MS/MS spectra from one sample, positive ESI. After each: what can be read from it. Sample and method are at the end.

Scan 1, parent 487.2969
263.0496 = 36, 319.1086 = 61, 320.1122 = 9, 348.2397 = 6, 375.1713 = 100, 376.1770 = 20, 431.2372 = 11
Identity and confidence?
Tentatively CC(C)(C)c1cc2c(c(C(C)(C)C)c1)OP(=O)(O)Oc1c(cc(C(C)(C)C)cc1C(C)(C)C)C2 (C29H43O4P, [M+H]+). Retention 7.7 min.
Chance of each structure for C29H43O4P [M+H]+: CC(C)(C)c1cc2c(c(C(C)(C)C)c1)OP(=O)(O)Oc1c(cc(C(C)(C)C)cc1C(C)(C)C)C2 54%; CC(C)(C)c1ccc2c(C(C)(C)C)c1Cc1c(C(C)(C)C)ccc(c1C(C)(C)C)OP(=O)(O)O2 4%; COP1(=O)Oc2c(cc(C(C)(C)C)cc2C(C)(C)C)-c2cc(C(C)(C)C)cc(C(C)(C)C)c2O1 4%; CC(C)(C)c1cc2c(c(C(C)(C)C)c1)Cc1c(cc(C(C)(C)C)cc1C(C)(C)C)OP(=O)(O)O2 4%; not listed 34%
Peaks: 319.1086 C17H20O4P+; 375.1713 C21H28O4P+; 431.2372 C25H36O4P+ (loss of C4H8)

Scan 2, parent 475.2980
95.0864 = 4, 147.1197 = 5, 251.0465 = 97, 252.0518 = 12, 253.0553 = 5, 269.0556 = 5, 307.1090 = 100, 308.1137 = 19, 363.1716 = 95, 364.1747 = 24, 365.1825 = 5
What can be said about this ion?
Ion C28H44O4P+, likely [M+H]+ of C28H43O4P; structure open. Likely class: Organic phosphoric acids and derivatives. Retention 7.9 min.
Chance of each structure for C28H43O4P [M+H]+: bis(2,4-ditert-butylphenyl) hydrogen phosphate, CC(C)(C)c1ccc(OP(=O)(O)Oc2ccc(C(C)(C)C)cc2C(C)(C)C)c(C(C)(C)C)c1 30%; bis(2,6-ditert-butylphenyl) hydrogen phosphate, CC(C)(C)c1cccc(C(C)(C)C)c1OP(=O)(O)Oc1c(C(C)(C)C)cccc1C(C)(C)C 7%; CC(C)(C)CC(C)(C)c1ccc(OP(=O)(O)Oc2ccc(C(C)(C)CC(C)(C)C)cc2)cc1 4%; bis(3,5-ditert-butylphenyl) hydrogen phosphate, CC(C)(C)c1cc(OP(=O)(O)Oc2cc(C(C)(C)C)cc(C(C)(C)C)c2)cc(C(C)(C)C)c1 3%; not listed 56%
Peaks: 95.0864 C7H11+; 251.0465 C12H12O4P+; 307.1090 C16H20O4P+; 363.1716 C20H28O4P+

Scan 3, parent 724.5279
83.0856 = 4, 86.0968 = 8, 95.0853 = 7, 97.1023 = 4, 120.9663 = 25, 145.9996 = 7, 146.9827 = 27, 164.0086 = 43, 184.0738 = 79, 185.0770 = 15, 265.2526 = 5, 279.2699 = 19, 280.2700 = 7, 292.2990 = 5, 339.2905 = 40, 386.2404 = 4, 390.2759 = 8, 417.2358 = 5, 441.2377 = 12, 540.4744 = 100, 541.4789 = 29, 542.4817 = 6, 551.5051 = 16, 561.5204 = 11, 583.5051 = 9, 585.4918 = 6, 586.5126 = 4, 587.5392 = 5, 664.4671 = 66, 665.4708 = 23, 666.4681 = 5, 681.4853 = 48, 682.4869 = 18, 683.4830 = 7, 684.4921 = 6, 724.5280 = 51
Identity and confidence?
Ion formula probably C39H76NNaO7P+. Likely class: Glycerophospholipids. A better scan would help confirm this. Retention 8.0 min.
Peaks: 83.0856 C6H11+; 86.0968 C5H12N+; 95.0853 C7H11+; 146.9827 C2H5NaO4P+; 164.0086 C2H8NNaO4P+; 279.2699 C19H35O+; 339.2905 C21H39O3+; 441.2377 C21H39NaO6P+; 583.5051 C37H68NaO3+; 585.4918 C38H65O4+; 587.5392 C37H72NaO3+; 664.4671 C36H68NNaO6P+ (loss of C3H8O); 681.4853 C37H71NaO7P+ (loss of C2H5N); 684.4921 C36H72NNaO7P+ (loss of C3H4); 724.5280 precursor

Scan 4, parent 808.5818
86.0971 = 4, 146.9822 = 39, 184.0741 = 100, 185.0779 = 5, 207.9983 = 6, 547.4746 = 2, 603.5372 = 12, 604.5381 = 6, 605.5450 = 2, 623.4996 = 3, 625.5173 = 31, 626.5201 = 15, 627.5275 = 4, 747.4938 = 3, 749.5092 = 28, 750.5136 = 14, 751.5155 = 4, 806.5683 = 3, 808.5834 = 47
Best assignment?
Tentatively the lipid PC 38:6 (C46H80NO8P, [M+H]+). What was isolated is the M+2 isotope of that ion. Retention 8.4 min.

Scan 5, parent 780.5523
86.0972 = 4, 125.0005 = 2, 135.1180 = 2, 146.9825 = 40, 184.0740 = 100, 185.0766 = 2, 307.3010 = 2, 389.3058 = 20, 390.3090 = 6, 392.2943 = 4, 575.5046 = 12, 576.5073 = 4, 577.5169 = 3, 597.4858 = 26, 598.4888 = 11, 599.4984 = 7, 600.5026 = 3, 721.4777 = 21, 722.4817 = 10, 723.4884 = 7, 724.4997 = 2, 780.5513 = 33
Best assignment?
Ion formula probably C42H80NNaO8P+. Likely class: Glycerophospholipids. Retention 8.9 min.
Peaks: 146.9825 C2H5NaO4P+; 721.4777 C39H71NaO8P+ (loss of C3H9N); 780.5513 precursor

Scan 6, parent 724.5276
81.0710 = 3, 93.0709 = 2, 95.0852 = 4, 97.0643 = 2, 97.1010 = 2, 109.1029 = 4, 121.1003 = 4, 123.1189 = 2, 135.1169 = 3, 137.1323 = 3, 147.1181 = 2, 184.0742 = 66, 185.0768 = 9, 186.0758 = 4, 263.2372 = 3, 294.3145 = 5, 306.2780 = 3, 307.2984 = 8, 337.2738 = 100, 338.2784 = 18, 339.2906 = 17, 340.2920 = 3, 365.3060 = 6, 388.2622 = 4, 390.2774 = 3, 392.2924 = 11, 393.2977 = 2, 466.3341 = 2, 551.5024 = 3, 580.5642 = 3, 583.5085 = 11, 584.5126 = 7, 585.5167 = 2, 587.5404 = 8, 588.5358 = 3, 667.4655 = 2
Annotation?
Ion formula probably C41H75NO7P+. Likely class: Glycerophospholipids. A better scan would help confirm this. Retention 9.0 min.
Peaks: 95.0852 C7H11+; 184.0742 C5H15NO4P+; 337.2738 C21H37O3+; 339.2906 C21H39O3+; 365.3060 C23H41O3+; 392.2924 C20H43NO4P+; 583.5085 C39H67O3+; 587.5404 C39H71O3+

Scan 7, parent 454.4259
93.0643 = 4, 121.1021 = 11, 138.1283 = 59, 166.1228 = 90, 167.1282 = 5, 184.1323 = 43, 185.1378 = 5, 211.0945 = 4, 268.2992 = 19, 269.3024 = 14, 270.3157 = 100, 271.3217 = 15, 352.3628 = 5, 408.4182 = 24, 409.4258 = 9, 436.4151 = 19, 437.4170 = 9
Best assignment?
Tentatively 10-(octadecylamino)-10-oxodecanoic acid, CCCCCCCCCCCCCCCCCCNC(=O)CCCCCCCCC(=O)O or a related isomer (C28H55NO3, [M+H]+). Likely class: Fatty Acyls. Retention 9.2 min.
Chance of each structure for C28H55NO3 [M+H]+: 10-(octadecylamino)-10-oxodecanoic acid, CCCCCCCCCCCCCCCCCCNC(=O)CCCCCCCCC(=O)O 69%; not listed 31%
Peaks: 121.1021 C9H13+; 138.1283 C9H16N+; 166.1228 C10H16NO+; 268.2992 C18H38N+; 270.3157 C18H40N+; 436.4151 C28H54NO2+ (loss of H2O)

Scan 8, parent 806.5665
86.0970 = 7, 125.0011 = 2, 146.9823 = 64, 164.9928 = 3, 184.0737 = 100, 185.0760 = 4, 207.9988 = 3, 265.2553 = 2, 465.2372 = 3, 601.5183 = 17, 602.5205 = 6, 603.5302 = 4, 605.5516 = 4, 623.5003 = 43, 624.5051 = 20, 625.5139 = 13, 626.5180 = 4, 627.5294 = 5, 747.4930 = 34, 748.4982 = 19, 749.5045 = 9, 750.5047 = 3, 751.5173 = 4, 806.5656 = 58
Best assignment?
Ion formula probably C44H82NNaO8P+. Retention 9.3 min.
Peaks: 86.0970 C5H12N+; 146.9823 C2H5NaO4P+; 747.4930 C41H73NaO8P+ (loss of C3H9N); 806.5656 precursor

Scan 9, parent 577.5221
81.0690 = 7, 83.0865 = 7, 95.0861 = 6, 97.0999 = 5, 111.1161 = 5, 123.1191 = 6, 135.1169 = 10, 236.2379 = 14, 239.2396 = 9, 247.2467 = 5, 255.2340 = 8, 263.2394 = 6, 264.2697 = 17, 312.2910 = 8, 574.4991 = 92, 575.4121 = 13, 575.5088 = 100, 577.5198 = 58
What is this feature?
Small ions: 135.1169 C10H15+, 95.0861 C7H11+, 83.0865 C6H11+. Candidate ion formulas, none certain: C37H69O4+ (53% of fragment height). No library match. Retention 9.6 min.

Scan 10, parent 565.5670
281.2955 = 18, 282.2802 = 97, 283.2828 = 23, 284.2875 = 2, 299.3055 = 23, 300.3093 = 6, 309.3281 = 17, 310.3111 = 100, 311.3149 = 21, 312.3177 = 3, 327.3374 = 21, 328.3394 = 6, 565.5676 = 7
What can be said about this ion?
Likely N-[2-(hexadecanoylamino)ethyl]octadecanamide, CCCCCCCCCCCCCCCCCC(=O)NCCNC(=O)CCCCCCCCCCCCCCC or a close isomer (C36H72N2O2, [M+H]+). Likely class: Fatty Acyls. Retention 9.8 min.
Chance of each structure for C36H72N2O2 [M+H]+: N-[2-(hexadecanoylamino)ethyl]octadecanamide, CCCCCCCCCCCCCCCCCC(=O)NCCNC(=O)CCCCCCCCCCCCCCC 73%; not listed 27%
Peaks: 281.2955 C18H37N2+; 282.2802 C18H36NO+; 299.3055 C18H39N2O+; 309.3281 C20H41N2+; 310.3111 C20H40NO+; 327.3374 C20H43N2O+; 565.5676 precursor

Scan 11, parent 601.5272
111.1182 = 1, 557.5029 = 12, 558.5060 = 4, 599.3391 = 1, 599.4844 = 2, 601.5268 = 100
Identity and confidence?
Likely inorganic or metal-containing ion. Retention 10.0 min.

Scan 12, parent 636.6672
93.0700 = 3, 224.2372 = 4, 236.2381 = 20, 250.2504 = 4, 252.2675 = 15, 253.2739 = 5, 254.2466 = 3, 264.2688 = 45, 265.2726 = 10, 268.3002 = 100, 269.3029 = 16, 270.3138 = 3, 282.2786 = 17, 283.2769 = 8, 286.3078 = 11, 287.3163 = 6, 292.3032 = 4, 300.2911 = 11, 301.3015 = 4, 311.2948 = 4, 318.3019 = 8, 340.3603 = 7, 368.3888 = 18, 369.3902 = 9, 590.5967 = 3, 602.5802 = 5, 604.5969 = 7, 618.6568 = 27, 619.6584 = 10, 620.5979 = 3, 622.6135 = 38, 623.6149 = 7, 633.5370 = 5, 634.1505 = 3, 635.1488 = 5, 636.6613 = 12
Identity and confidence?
Ion C42H86NO2+, likely [M+H]+ of C42H85NO2; structure open. Retention 10.4 min.
Chance of each structure for C42H85NO2 [M+H]+: N-[(2S,3R)-3-hydroxyoctadecan-2-yl]tetracosanamide, CCCCCCCCCCCCCCCCCCCCCCCC(=O)NC(C)C(O)CCCCCCCCCCCCCCC 30%; N-(1-hydroxyoctadecan-2-yl)tetracosanamide, CCCCCCCCCCCCCCCCCCCCCCCC(=O)NC(CO)CCCCCCCCCCCCCCCC 5%; not listed 65%
Peaks: 224.2372 C15H30N+; 236.2381 C16H30N+; 264.2688 C18H34N+; 268.3002 C18H38N+; 282.2786 C18H36NO+; 300.2911 C18H38NO2+; 311.2948 C20H39O2+; 340.3603 C22H46NO+; 368.3888 C24H50NO+; 618.6568 C42H84NO+ (loss of H2O); 636.6613 precursor

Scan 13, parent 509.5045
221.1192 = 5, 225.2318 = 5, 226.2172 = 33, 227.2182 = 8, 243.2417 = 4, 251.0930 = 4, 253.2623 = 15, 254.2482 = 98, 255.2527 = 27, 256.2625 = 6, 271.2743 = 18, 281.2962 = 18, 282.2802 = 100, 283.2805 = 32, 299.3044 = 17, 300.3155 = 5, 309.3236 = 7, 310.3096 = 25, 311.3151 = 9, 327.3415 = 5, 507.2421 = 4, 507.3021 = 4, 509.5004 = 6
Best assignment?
Tentatively N-[2-(tetradecanoylamino)ethyl]hexadecanamide, CCCCCCCCCCCCCCCC(=O)NCCNC(=O)CCCCCCCCCCCCC or a related isomer (C32H64N2O2, [M+H]+). Likely class: Fatty Acyls. Retention 10.6 min.
Chance of each structure for C32H64N2O2 [M+H]+: N-[2-(tetradecanoylamino)ethyl]hexadecanamide, CCCCCCCCCCCCCCCC(=O)NCCNC(=O)CCCCCCCCCCCCC 50%; not listed 50%
Peaks: 225.2318 C14H29N2+; 226.2172 C14H28NO+; 254.2482 C16H32NO+; 271.2743 C16H35N2O+; 281.2962 C18H37N2+; 282.2802 C18H36NO+; 310.3096 C20H40NO+; 509.5004 precursor

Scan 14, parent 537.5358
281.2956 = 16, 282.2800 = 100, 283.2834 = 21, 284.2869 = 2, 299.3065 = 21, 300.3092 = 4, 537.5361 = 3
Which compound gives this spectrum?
Tentatively N-[2-(hexadecanoylamino)ethyl]hexadecanamide, CCCCCCCCCCCCCCCC(=O)NCCNC(=O)CCCCCCCCCCCCCCC or a related isomer (C34H68N2O2, [M+H]+). Likely class: Fatty Acyls. Retention 11.5 min.
Chance of each structure for C34H68N2O2 [M+H]+: N-[2-(hexadecanoylamino)ethyl]hexadecanamide, CCCCCCCCCCCCCCCC(=O)NCCNC(=O)CCCCCCCCCCCCCCC 68%; not listed 32%
Peaks: 281.2956 C18H37N2+; 282.2800 C18H36NO+; 299.3065 C18H39N2O+; 537.5361 precursor

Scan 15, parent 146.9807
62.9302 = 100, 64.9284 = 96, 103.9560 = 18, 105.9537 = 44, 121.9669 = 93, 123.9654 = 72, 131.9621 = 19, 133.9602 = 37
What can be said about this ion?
Likely inorganic or metal-containing ion. Retention 11.8 min.

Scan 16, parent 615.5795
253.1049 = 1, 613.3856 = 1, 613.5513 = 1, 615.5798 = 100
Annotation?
The ion is C38H76N2NaO2+. This ion alone may not settle the call. Retention 11.9 min.

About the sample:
Species: Homo sapiens
Acquired on: maXis
Study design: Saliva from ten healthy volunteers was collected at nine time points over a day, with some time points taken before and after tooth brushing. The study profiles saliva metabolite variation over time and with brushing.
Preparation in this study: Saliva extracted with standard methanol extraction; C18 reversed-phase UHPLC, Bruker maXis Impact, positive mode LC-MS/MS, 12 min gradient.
Sample: time: time point 2; extract: methanol; material: saliva; treatment: after tooth brushing
Data set: SEED - Saliva Metabolomics
